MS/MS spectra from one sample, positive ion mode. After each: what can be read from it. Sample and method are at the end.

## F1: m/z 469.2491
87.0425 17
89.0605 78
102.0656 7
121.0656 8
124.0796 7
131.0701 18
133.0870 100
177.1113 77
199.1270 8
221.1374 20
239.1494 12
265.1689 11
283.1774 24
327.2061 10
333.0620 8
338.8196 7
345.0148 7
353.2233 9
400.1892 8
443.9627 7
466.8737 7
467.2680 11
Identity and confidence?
Fragments with one fitting formula: 89.0605 C4H9O2+, 87.0425 C4H7O2+. Commonly read as 89.0605 (polyethylene glycol unit), though other structures fit. Formula: undetermined. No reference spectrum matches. It comes off at 3.4 min.

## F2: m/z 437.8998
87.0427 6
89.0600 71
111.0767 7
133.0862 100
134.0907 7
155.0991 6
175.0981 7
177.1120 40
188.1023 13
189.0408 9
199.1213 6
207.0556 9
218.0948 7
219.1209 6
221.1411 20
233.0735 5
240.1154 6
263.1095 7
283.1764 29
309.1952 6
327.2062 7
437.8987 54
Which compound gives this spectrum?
Fragments with one fitting formula: 89.0600 C4H9O2+, 87.0427 C4H7O2+. Commonly read as 89.0600 (polyethylene glycol unit), though other structures fit. Formula: undetermined. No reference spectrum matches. It comes off at 3.7 min.

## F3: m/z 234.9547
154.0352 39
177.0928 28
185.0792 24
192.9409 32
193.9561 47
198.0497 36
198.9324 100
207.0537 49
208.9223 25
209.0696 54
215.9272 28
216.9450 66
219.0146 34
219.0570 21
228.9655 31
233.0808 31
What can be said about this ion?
Precursor loses H2O to 216.9450, 2 H2O to 198.9324. Formula: undetermined. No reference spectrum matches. It comes off at 3.2 min.

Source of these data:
Organism or sample type: Homo sapiens
MS platform: maXis
Study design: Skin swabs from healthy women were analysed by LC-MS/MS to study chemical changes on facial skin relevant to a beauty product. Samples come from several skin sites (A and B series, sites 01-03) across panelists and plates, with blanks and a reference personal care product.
Method: C18 reverse phase, ESI positive, maXis
Material: facial skin swab
Clinical group: healthy
Extract: ethanol-water 1:1
Data set: Shiseido skin samples
Tags: skin, beauty products
